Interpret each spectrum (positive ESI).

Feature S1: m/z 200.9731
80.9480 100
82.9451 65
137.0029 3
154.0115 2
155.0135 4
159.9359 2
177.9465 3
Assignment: Reads as inorganic or metal-containing ion. Eluted at 37 s.

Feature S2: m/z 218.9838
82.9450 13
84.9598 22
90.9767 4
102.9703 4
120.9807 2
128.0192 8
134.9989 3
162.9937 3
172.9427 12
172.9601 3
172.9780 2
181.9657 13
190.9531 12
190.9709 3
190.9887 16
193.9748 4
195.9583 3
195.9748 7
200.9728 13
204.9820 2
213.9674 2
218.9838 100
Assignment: Reads as inorganic or metal-containing ion. Eluted at 36 s.

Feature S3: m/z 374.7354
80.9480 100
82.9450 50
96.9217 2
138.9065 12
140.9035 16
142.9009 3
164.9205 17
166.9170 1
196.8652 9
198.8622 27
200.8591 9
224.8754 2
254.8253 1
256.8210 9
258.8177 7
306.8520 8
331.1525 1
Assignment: Reads as inorganic or metal-containing ion. Eluted at 43 s.

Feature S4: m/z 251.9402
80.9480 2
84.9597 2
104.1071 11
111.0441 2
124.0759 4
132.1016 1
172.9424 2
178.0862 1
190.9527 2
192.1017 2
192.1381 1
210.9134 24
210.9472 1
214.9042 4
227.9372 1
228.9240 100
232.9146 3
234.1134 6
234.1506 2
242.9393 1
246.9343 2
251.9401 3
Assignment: Reads as inorganic or metal-containing ion. Eluted at 48 s.

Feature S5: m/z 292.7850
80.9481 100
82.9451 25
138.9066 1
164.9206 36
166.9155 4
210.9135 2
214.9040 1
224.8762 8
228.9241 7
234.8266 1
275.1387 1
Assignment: Reads as inorganic or metal-containing ion. Eluted at 44 s.

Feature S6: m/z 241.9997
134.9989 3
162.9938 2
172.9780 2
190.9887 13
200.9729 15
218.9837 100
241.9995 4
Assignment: Reads as inorganic or metal-containing ion. Eluted at 36 s.

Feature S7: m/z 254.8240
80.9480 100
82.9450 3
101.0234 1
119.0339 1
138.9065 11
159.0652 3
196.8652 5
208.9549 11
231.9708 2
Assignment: Reads as inorganic or metal-containing ion. Eluted at 41 s.

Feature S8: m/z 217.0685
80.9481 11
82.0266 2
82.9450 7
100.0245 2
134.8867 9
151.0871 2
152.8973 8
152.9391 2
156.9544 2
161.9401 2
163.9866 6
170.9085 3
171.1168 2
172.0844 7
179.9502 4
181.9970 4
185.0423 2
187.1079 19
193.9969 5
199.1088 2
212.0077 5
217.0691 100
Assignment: Reads as inorganic or metal-containing ion. This scan alone may not settle the call. Eluted at 48 s.

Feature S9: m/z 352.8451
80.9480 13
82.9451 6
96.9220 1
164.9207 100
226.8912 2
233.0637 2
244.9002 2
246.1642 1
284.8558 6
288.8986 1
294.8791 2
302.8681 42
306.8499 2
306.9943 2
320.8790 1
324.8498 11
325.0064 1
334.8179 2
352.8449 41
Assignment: Reads as inorganic or metal-containing ion. Eluted at 48 s.

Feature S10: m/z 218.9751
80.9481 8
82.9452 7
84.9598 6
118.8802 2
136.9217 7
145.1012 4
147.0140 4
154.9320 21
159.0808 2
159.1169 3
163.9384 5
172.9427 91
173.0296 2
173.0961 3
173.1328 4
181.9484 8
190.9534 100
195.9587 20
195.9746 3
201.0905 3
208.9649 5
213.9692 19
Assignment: Reads as inorganic or metal-containing ion. Eluted at 49 s.

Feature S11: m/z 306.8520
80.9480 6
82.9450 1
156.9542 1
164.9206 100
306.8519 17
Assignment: Reads as inorganic or metal-containing ion. Eluted at 46 s.

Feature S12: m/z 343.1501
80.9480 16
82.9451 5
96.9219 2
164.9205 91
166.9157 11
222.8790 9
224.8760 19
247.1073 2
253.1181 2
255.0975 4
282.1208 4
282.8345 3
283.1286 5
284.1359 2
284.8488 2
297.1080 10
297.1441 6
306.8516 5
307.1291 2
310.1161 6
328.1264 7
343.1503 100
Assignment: Likely formula C15H22N2O7 ([M+H]+, ion C15H23N2O7+). Some main peaks are unassigned, so the spectrum may be mixed. Eluted at 43 s.

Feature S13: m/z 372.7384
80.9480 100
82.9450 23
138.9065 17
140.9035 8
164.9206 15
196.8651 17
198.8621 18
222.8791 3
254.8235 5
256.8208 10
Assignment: Reads as inorganic or metal-containing ion. Eluted at 42 s.

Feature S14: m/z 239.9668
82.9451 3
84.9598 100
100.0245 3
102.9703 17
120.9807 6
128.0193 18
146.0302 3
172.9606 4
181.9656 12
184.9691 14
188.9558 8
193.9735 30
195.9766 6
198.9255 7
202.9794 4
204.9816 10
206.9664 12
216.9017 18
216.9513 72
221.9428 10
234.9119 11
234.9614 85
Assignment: Reads as inorganic or metal-containing ion. Eluted at 37 s.

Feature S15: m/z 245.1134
137.0709 3 C7H9N2O+ loss of C3H8O4
150.0787 1
151.0865 1 C8H11N2O+ loss of C2H6O4
163.0867 1
168.0892 1
170.0809 1
180.9820 1
184.0842 1
186.0998 23
197.0919 2 C9H13N2O3+ loss of CH4O2
198.9927 1
199.1075 2 C9H15N2O3+ loss of CH2O2
209.0920 5 C10H13N2O3+ loss of 2 H2O
227.1026 1 C10H15N2O4+ loss of H2O
230.0898 15 C9H14N2O5+•
245.1131 100 precursor
Assignment: Likely Palythine, COC1=C(NCC(=O)O)CC(O)(CO)CC1=N (C10H16N2O5, [M+H]+). Likely class: Carboxylic acids and derivatives. Eluted at 47 s.
Chance of each structure for C10H16N2O5 [M+H]+: Palythine, COC1=C(NCC(=O)O)CC(O)(CO)CC1=N: 0.79; something else: 0.21

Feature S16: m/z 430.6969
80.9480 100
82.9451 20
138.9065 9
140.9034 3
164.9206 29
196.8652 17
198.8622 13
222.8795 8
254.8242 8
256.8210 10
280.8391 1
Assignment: Reads as inorganic or metal-containing ion. Eluted at 44 s.

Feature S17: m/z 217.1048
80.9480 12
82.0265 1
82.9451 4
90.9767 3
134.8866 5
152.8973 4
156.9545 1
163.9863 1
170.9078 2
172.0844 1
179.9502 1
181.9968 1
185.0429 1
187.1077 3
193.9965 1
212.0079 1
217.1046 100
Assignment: Reads as inorganic or metal-containing ion. This scan alone may not settle the call. Eluted at 45 s.

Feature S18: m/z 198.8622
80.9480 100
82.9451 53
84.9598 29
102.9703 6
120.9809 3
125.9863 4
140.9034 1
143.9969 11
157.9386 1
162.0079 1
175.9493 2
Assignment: Reads as inorganic or metal-containing ion. Eluted at 45 s.

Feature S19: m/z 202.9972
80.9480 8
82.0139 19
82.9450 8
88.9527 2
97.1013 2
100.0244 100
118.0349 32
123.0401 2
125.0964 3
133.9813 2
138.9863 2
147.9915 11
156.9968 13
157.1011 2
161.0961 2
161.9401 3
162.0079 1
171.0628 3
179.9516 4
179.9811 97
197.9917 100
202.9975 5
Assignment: Likely magnesium adduct ion: MgC4H7N2O4S+. Eluted at 47 s.

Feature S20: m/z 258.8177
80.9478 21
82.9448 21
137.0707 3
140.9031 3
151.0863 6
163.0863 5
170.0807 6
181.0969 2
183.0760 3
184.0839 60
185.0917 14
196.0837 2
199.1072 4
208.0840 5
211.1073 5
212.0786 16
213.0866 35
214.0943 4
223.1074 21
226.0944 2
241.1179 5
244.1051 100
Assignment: Reads as inorganic or metal-containing ion. This scan alone may not settle the call. Eluted at 39 s.

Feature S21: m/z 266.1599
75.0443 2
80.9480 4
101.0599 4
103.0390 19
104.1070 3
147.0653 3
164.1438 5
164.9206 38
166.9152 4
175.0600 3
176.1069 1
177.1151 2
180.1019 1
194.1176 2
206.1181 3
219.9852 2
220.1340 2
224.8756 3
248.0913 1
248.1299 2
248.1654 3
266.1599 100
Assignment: Ion formula probably C11H24NO6+. This spectrum alone may not be enough to confirm it. Eluted at 42 s.

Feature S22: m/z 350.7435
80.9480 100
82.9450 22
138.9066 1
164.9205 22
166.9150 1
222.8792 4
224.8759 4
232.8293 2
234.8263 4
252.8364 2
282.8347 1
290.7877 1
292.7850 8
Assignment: Reads as inorganic or metal-containing ion. Eluted at 39 s.

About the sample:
Source given for the study: environmental samples
Instrument: Q Exactive
Sample: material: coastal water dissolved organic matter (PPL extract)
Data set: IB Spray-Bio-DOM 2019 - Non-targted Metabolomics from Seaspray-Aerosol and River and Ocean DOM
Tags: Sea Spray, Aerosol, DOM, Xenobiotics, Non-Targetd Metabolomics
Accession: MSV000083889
